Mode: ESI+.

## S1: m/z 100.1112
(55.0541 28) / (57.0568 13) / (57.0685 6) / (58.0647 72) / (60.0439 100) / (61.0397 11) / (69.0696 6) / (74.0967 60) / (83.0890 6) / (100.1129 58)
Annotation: Ion C6H14N+, likely [M+H]+ of C6H13N; structure open. Estimated probability 0.76. Elutes at 22.4 min.
Fragment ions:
  55.0541 C4H7+ (loss of C2H7N)
  58.0647 C3H8N+ (loss of C3H6)
  69.0696 C5H9+ (loss of CH5N)
  74.0967 C4H12N+ (loss of C2H2)
  100.1129 C6H14N+ (precursor)

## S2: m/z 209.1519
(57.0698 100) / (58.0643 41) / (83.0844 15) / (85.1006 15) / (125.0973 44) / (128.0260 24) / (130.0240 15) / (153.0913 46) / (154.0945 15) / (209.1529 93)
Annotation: The ion is C13H21O2+. Elutes at 22.8 min.

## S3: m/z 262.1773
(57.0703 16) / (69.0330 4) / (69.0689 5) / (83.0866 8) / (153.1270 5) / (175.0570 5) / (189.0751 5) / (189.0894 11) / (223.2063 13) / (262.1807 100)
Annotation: Best ion formula, uncertain: C16H24NO2+. Elutes at 23.1 min.

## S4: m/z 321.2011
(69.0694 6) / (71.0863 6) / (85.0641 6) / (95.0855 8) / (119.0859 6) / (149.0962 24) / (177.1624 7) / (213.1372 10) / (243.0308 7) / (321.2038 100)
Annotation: Small ions: 149.0962 C10H13O+, 119.0859 C9H11+, 95.0855 C7H11+, 69.0694 C5H9+. No confident formula. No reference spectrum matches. Elutes at 24.1 min.

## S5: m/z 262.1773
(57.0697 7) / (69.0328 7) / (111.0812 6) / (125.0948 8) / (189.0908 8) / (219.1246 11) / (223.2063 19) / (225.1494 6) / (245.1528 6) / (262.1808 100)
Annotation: Best ion formula, uncertain: C16H24NO2+. Estimated probability 0.57. Elutes at 25.0 min.
Fragment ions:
  57.0697 C4H9+
  69.0328 C4H5O+
  111.0812 C7H11O+
  189.0908 C12H13O2+ (loss of C4H11N)
  219.1246 C13H17NO2+•
  245.1528 C16H21O2+ (loss of NH3)
  262.1808 C16H24NO2+ (precursor)

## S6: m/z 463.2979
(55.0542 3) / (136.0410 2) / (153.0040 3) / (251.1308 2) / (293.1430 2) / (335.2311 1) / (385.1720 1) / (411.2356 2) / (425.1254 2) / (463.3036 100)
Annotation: Small ions: 55.0542 C4H7+. No confident formula. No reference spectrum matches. Elutes at 25.3 min.

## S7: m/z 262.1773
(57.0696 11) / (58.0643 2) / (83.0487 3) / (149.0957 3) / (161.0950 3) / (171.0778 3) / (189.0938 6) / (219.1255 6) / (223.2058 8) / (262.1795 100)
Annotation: Best ion formula, uncertain: C16H24NO2+. Estimated probability 0.83. Elutes at 26.5 min.
Fragment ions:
  57.0696 C4H9+
  58.0643 C3H8N+
  83.0487 C5H7O+
  149.0957 C10H13O+
  161.0950 C11H13O+
  219.1255 C13H17NO2+•
  262.1795 C16H24NO2+ (precursor)

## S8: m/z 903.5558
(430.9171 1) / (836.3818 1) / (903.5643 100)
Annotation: Best ion formula, uncertain: C45H84NaO16+. This ion alone may not settle the call. Elutes at 26.7 min.

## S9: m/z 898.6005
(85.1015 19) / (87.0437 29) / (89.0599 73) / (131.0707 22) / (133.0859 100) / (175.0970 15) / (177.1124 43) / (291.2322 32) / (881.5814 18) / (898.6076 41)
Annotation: [M+NH4]+ of C45H84O16; a weak lead is CCCCCCCCCc1ccc(OCCOCCOCCOCCOCCOCCOCCOCCOCCOCCOCCOCCOCCOCCOCCO)cc1 or something close to it. Estimated probability 0.52. Elutes at 26.7 min.
Chance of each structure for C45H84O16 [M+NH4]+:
  CCCCCCCCCc1ccc(OCCOCCOCCOCCOCCOCCOCCOCCOCCOCCOCCOCCOCCOCCOCCO)cc1: 39%
  CCC(C)CCC(CC)c1ccc(OCCOCCOCCOCCOCCOCCOCCOCCOCCOCCOCCOCCOCCOCCOCCO)cc1: 4%
  something else: 57%
Fragment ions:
  85.1015 C6H13+
  87.0437 C4H7O2+
  89.0599 C4H9O2+
  131.0707 C6H11O3+
  133.0859 C6H13O3+
  175.0970 C8H15O4+
  177.1124 C8H17O4+
  291.2322 C19H31O2+
  881.5814 C45H85O16+ (loss of NH3)
  898.6076 C45H88NO16+ (precursor)

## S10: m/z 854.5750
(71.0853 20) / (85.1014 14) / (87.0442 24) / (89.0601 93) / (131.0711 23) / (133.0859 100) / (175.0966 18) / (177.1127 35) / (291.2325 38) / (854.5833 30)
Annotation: [M+NH4]+ of C43H80O15; a weak lead is CCCCCCCCCc1ccc(OCCOCCOCCOCCOCCOCCOCCOCCOCCOCCOCCOCCOCCOCCO)cc1 or something close to it. Estimated probability 0.50. Elutes at 26.7 min.
Chance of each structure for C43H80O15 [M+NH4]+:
  CCCCCCCCCc1ccc(OCCOCCOCCOCCOCCOCCOCCOCCOCCOCCOCCOCCOCCOCCO)cc1: 41%
  CCCCCCC(C)(C)c1ccc(OCCOCCOCCOCCOCCOCCOCCOCCOCCOCCOCCOCCOCCOCCO)cc1: 19%
  something else: 40%
Fragment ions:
  71.0853 C5H11+
  85.1014 C6H13+
  87.0442 C4H7O2+
  89.0601 C4H9O2+
  131.0711 C6H11O3+
  133.0859 C6H13O3+
  175.0966 C8H15O4+
  177.1127 C8H17O4+
  291.2325 C19H31O2+
  854.5833 C43H84NO15+ (precursor)

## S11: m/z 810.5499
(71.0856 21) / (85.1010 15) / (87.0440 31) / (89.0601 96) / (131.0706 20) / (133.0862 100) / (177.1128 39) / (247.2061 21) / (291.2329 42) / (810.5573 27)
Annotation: [M+NH4]+ of C41H76O14; a weak lead is CCCCCCCCCc1ccc(OCCOCCOCCOCCOCCOCCOCCOCCOCCOCCOCCOCCOCCO)cc1 or something close to it. Estimated probability 0.52. Elutes at 26.8 min.
Chance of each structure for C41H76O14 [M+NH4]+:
  CCCCCCCCCc1ccc(OCCOCCOCCOCCOCCOCCOCCOCCOCCOCCOCCOCCOCCO)cc1: 23%
  CCCCCCC(C)(C)c1ccc(OCCOCCOCCOCCOCCOCCOCCOCCOCCOCCOCCOCCOCCO)cc1: 5%
  CCC(C)CCC(CC)c1ccc(OCCOCCOCCOCCOCCOCCOCCOCCOCCOCCOCCOCCOCCO)cc1: 5%
  CCCCCC(C)(CC)c1ccc(OCCOCCOCCOCCOCCOCCOCCOCCOCCOCCOCCOCCOCCO)cc1: 3%
  something else: 64%
Fragment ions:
  71.0856 C5H11+
  85.1010 C6H13+
  87.0440 C4H7O2+
  89.0601 C4H9O2+
  131.0706 C6H11O3+
  133.0862 C6H13O3+
  177.1128 C8H17O4+
  247.2061 C17H27O+
  810.5573 C41H80NO14+ (precursor)

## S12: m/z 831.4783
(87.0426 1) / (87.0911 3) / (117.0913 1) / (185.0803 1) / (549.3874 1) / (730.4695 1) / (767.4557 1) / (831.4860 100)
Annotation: Best ion formula, uncertain: C41H76KO14+. This ion alone may not settle the call. Elutes at 26.9 min.

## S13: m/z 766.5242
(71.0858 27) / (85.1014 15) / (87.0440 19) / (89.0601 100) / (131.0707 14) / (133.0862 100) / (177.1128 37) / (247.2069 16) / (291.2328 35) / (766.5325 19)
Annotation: [M+NH4]+ of C39H72O13; a weak lead is CCCCCCCCCc1ccc(OCCOCCOCCOCCOCCOCCOCCOCCOCCOCCOCCOCCO)cc1 or something close to it. Estimated probability 0.51. Elutes at 26.9 min.
Chance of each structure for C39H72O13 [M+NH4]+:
  CCCCCCCCCc1ccc(OCCOCCOCCOCCOCCOCCOCCOCCOCCOCCOCCOCCO)cc1: 14%
  CCCCCCC(C)(C)c1ccc(OCCOCCOCCOCCOCCOCCOCCOCCOCCOCCOCCOCCO)cc1: 13%
  something else: 73%
Fragment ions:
  71.0858 C5H11+
  85.1014 C6H13+
  87.0440 C4H7O2+
  89.0601 C4H9O2+
  131.0707 C6H11O3+
  133.0862 C6H13O3+
  177.1128 C8H17O4+
  766.5325 C39H76NO13+ (precursor)

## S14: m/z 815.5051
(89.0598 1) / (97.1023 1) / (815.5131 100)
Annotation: The ion is C41H76NaO14+. This ion alone may not settle the call. Elutes at 26.9 min.

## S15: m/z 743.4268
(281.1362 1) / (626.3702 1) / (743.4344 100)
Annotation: The ion is C37H68KO12+. This ion alone may not settle the call. Elutes at 27.0 min.

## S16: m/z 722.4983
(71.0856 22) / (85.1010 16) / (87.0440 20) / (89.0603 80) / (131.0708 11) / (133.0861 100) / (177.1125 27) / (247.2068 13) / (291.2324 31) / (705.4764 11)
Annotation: [M+NH4]+ of C37H68O12; a weak lead is CCCCCCCCCc1ccc(OCCOCCOCCOCCOCCOCCOCCOCCOCCOCCOCCO)cc1 or something close to it. Likely class: Phenol ethers. Estimated probability 0.52. Elutes at 27.0 min.
Chance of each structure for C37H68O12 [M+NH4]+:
  CCCCCCCCCc1ccc(OCCOCCOCCOCCOCCOCCOCCOCCOCCOCCOCCO)cc1: 37%
  CCCCCCC(C)(C)c1ccc(OCCOCCOCCOCCOCCOCCOCCOCCOCCOCCOCCO)cc1: 11%
  CCC(C)CCC(CC)c1ccc(OCCOCCOCCOCCOCCOCCOCCOCCOCCOCCOCCO)cc1: 6%
  something else: 46%
Fragment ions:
  71.0856 C5H11+
  85.1010 C6H13+
  87.0440 C4H7O2+
  89.0603 C4H9O2+
  131.0708 C6H11O3+
  133.0861 C6H13O3+
  177.1125 C8H17O4+
  291.2324 C19H31O2+
  705.4764 C37H69O12+ (loss of NH3)

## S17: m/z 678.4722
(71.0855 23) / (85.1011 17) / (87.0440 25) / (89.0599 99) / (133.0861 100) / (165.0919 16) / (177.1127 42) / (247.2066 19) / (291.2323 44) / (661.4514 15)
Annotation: [M+NH4]+ of C35H64O11; a weak lead is CC(C)CCCCCCc1ccc(OCCOCCOCCOCCOCCOCCOCCOCCOCCOCCO)cc1 or something close to it. Likely class: Phenol ethers. Estimated probability 0.52. Elutes at 27.1 min.
Chance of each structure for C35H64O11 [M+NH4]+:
  CCCCCCCCCc1ccc(OCCOCCOCCOCCOCCOCCOCCOCCOCCOCCO)cc1: 29%
  CCCCCCC(C)(C)c1ccc(OCCOCCOCCOCCOCCOCCOCCOCCOCCOCCO)cc1: 14%
  CC(C)C(C)CC(C)(C)c1ccc(OCCOCCOCCOCCOCCOCCOCCOCCOCCOCCO)cc1: 6%
  CC(C)CCCCCCc1ccc(OCCOCCOCCOCCOCCOCCOCCOCCOCCOCCO)cc1: 3%
  something else: 48%
Fragment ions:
  71.0855 C5H11+
  85.1011 C6H13+
  87.0440 C4H7O2+
  89.0599 C4H9O2+
  133.0861 C6H13O3+
  177.1127 C8H17O4+
  291.2323 C19H31O2+
  661.4514 C35H65O11+ (loss of NH3)

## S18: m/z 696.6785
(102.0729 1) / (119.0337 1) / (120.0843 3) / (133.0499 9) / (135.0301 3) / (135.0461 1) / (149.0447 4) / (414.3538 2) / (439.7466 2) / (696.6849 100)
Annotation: Small ions: 149.0447 C5H9O5+, 135.0301 C5H3N4O+, 119.0337 C4H7O4+. No confident formula. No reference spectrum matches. Elutes at 27.9 min.

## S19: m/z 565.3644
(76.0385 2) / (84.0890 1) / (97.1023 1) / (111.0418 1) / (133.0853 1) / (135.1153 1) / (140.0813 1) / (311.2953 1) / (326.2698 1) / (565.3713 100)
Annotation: The ion is C30H54NaO8+. This ion alone may not settle the call. Elutes at 28.1 min.

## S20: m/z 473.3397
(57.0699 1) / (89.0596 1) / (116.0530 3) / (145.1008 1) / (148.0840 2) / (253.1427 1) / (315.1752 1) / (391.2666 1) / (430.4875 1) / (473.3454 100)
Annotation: Small ions: 145.1008 C11H13+, 89.0596 C4H9O2+, 57.0699 C4H9+. No confident formula. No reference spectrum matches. Elutes at 28.4 min.

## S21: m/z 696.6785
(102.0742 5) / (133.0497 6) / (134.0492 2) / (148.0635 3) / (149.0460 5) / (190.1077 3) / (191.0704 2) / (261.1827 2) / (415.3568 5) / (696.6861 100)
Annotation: Small ions: 149.0460 C6H5N4O+, 133.0497 C5H9O4+. No confident formula. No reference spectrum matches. Elutes at 28.6 min.

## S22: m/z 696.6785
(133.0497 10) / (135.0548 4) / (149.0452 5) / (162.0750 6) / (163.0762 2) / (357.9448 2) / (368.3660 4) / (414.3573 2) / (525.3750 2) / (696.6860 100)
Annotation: Small ions: 133.0497 C5H9O4+. No confident formula. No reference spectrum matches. Elutes at 29.5 min.

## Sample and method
Species: Streptomyces sp.
Preparation in this study: Extracts of broth and mycelium from cultures in medium A and GYM, some with XAD resin; Agilent 6550 Q-TOF LC-MS; data converted to mzXML.
Sample: medium: GYM; strain: CBMAI 2043; material: culture broth
Project: Endophytic Streptomyces sp. CBMAI 2043
